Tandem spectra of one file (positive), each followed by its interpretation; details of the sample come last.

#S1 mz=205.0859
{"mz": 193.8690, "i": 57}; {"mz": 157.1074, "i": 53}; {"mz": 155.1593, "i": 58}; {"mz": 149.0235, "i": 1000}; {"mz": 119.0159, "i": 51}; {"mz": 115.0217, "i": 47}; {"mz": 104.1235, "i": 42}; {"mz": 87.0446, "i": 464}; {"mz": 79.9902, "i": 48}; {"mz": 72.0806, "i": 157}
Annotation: C12H13O3+; most likely C12H12O3 as [M+H]+. No structure assigned. Elutes at 565 s.
Candidates, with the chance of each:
- Monobutyl phthalate, CCCCOC(=O)c1ccccc1C(=O)O as [M+H-H2O]+ (10%)
- 5'-methylspiro[2-benzofuran-3,2'-oxolane]-1-one, CC1CCC2(OC(=O)c3ccccc32)O1 as [M+H]+ (4%)
- none of these (86%)
Assigned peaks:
- 149.0235 C8H5O3+ loss of C4H8
- 87.0446 C4H7O2+

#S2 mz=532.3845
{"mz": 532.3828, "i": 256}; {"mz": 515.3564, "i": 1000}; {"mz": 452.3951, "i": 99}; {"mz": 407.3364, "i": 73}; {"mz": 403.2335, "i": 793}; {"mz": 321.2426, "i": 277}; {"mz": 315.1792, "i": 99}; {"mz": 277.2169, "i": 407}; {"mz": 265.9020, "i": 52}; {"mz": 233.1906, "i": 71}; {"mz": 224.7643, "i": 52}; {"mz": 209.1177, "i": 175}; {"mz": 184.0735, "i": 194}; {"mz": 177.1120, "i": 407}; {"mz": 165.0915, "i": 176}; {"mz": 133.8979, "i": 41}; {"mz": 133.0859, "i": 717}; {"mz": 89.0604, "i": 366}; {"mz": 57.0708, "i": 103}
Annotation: [M+NH4]+ of C28H50O8, probably CC(C)(C)CC(C)(C)c1ccc(OCCOCCOCCOCCOCCOCCOCCO)cc1. Class: Benzene and substituted derivatives. Elutes at 567 s.
Candidates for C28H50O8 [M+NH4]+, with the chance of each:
- CC(C)(C)CC(C)(C)c1ccc(OCCOCCOCCOCCOCCOCCOCCO)cc1 (71%)
- CCCCCC(C)(C)c1ccc(OCCOCCOCCOCCOCCOCCOCCO)cc1 (3%)
- none of these (26%)
Assigned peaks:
- 532.3828 C28H54NO8+ precursor
- 515.3564 C28H51O8+ loss of NH3
- 407.3364 C22H47O6+
- 403.2335 C20H35O8+ (*c1ccc(OCCOCCOCCOCCOCCOCCOCCO)cc1)
- 315.1792 C16H27O6+
- 277.2169 C18H29O2+ (*CCOCCOc1ccc(C(C)(C)CC(C)(C)C)cc1)
- 233.1906 C16H25O+ (*CCOc1ccc(C(C)(C)CC(C)(C)C)cc1)
- 209.1177 C12H17O3+
- 165.0915 C10H13O2+
- 57.0708 C4H9+ (*C(C)(C)C)

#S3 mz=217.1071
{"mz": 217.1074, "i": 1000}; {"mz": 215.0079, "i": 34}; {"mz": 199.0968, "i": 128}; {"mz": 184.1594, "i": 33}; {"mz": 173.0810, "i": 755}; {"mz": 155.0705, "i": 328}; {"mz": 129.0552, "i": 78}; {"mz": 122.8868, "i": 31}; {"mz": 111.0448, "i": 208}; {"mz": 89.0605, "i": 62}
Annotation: [M+H]+ of C10H16O5; best candidate, uncertain: Lactone G (AA-DEG), O=C1CCCCC(=O)OCCOCCO1. This scan alone may not settle the call. Elutes at 568 s.
Candidates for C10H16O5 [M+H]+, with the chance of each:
- Lactone G (AA-DEG), O=C1CCCCC(=O)OCCOCCO1 (58%)
- none of these (42%)
Assigned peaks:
- 217.1074 C10H17O5+ precursor
- 199.0968 C10H15O4+ loss of H2O
- 173.0810 C8H13O4+ loss of C2H4O
- 155.0705 C8H11O3+ loss of C2H6O2
- 129.0552 C6H9O3+ loss of C4H8O2
- 111.0448 C6H7O2+
- 89.0605 C4H9O2+

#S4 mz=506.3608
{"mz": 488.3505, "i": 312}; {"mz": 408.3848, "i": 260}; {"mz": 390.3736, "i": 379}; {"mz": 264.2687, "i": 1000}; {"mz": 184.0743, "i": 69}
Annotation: Probably CerP 26:1;O2, C26H52NO6P, as [M+H]+. Elutes at 574 s.
Assigned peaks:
- 488.3505 C26H51NO5P+ loss of H2O
- 408.3848 C26H50NO2+ loss of H3PO4
- 264.2687 C18H34N+

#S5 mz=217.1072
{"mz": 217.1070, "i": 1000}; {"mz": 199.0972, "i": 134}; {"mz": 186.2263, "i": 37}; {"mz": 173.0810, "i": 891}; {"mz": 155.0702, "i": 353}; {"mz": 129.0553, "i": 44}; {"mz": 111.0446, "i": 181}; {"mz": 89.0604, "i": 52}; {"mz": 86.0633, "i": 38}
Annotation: Ion formula C10H17O5+; adduct and structure open. This scan alone may not settle the call. Elutes at 579 s.
Assigned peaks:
- 217.1070 C10H17O5+ precursor
- 199.0972 C10H15O4+ loss of H2O
- 173.0810 C8H13O4+ loss of C2H4O
- 155.0702 C8H11O3+ loss of C2H6O2
- 129.0553 C6H9O3+ loss of C4H8O2
- 111.0446 C6H7O2+
- 89.0604 C4H9O2+

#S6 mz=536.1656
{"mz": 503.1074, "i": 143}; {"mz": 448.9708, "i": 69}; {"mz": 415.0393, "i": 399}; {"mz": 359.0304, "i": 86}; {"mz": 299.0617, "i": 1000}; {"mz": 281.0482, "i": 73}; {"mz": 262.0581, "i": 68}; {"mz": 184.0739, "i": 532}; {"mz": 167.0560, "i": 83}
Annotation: Likely siloxane background ion. Elutes at 580 s.

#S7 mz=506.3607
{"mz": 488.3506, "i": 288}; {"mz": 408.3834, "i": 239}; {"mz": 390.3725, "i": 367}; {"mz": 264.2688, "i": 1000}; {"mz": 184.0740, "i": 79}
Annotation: Probably CerP 26:1;O2, C26H52NO6P, as [M+H]+. Elutes at 584 s.
Assigned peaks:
- 488.3506 C26H51NO5P+ loss of H2O
- 408.3834 C26H50NO2+ loss of H3PO4
- 264.2688 C18H34N+

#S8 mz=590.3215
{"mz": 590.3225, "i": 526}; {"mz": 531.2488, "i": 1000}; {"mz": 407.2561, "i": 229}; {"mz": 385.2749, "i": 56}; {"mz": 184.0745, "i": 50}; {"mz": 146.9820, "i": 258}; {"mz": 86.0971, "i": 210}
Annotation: Tentatively the lipid LPC 22:6 (C30H50NO7P, [M+Na]+). Elutes at 587 s.
Assigned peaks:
- 590.3225 C30H50NNaO7P+ precursor
- 531.2488 C27H41NaO7P+ loss of C3H9N
- 385.2749 C25H37O3+
- 146.9820 C2H5NaO4P+
- 86.0971 C5H12N+

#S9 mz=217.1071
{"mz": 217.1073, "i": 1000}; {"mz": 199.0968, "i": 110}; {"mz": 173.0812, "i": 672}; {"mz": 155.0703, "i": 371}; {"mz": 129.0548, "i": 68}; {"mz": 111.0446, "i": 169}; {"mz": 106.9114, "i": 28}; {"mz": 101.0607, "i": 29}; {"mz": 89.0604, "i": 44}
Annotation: Ion formula C10H17O5+; adduct and structure open. This scan alone may not settle the call. Elutes at 601 s.
Assigned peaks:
- 217.1073 C10H17O5+ precursor
- 199.0968 C10H15O4+ loss of H2O
- 173.0812 C8H13O4+ loss of C2H4O
- 155.0703 C8H11O3+ loss of C2H6O2
- 129.0548 C6H9O3+ loss of C4H8O2
- 111.0446 C6H7O2+
- 101.0607 C5H9O2+
- 89.0604 C4H9O2+

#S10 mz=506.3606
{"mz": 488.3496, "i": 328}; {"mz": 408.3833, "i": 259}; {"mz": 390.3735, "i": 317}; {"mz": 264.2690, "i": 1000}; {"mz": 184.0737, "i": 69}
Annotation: Probably CerP 26:1;O2, C26H52NO6P, as [M+H]+. Elutes at 605 s.
Assigned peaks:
- 488.3496 C26H51NO5P+ loss of H2O
- 408.3833 C26H50NO2+ loss of H3PO4
- 264.2690 C18H34N+

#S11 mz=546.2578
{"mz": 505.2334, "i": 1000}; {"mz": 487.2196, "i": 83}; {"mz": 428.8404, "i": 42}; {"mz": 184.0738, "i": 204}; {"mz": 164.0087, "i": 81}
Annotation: Ranked ion formulas (unconfirmed): C29H37N3NaO6+ (91% of fragment height). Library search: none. Elutes at 607 s.

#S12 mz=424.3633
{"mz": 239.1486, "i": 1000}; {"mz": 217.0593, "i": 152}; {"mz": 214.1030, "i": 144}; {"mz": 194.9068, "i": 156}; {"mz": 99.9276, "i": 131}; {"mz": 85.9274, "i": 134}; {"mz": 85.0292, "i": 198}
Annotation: [M+NH4]+ of C22H46O6; probably Laureth-5, CCCCCCCCCCCCOCCOCCOCCOCCOCCO or a near isomer. Elutes at 609 s.
Candidates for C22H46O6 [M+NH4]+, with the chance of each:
- Laureth-5, CCCCCCCCCCCCOCCOCCOCCOCCOCCO (72%)
- none of these (28%)
Assigned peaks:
- 239.1486 C10H23O6+
- 85.0292 C4H5O2+

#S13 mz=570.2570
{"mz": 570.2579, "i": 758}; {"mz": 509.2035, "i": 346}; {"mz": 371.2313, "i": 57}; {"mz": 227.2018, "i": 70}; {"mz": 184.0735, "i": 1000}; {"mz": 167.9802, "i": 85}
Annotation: Ranked ion formulas (unconfirmed): C31H37N3NaO6+ (74% of fragment height). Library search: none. Elutes at 611 s.

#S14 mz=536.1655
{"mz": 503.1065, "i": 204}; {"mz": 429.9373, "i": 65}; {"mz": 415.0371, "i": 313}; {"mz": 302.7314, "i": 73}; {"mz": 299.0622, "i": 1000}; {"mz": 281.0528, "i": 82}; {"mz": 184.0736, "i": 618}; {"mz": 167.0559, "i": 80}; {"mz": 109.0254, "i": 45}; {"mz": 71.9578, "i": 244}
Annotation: Likely siloxane background ion. Elutes at 614 s.

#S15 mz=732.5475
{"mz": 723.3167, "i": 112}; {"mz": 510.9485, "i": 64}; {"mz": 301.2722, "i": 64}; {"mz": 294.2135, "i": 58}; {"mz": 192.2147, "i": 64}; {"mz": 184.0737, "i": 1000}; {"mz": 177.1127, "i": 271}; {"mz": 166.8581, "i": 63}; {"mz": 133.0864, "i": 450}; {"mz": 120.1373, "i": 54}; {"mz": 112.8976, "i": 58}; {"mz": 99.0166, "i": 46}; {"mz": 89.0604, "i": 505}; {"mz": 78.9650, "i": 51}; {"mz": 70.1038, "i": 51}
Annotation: Small ions: 133.0864 C6H13O3+, 89.0604 C4H9O2+. Commonly read as 133.0864 (polyethylene glycol unit), 89.0604 (polyethylene glycol unit), though other structures fit. No confident formula. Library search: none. Elutes at 620 s.

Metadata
Organism or sample type: Mus musculus
Instrument: Q Exactive
Material: whole brain
Extract: chloroform lipid extract, 3x diluted
Genotype: wild type
Study: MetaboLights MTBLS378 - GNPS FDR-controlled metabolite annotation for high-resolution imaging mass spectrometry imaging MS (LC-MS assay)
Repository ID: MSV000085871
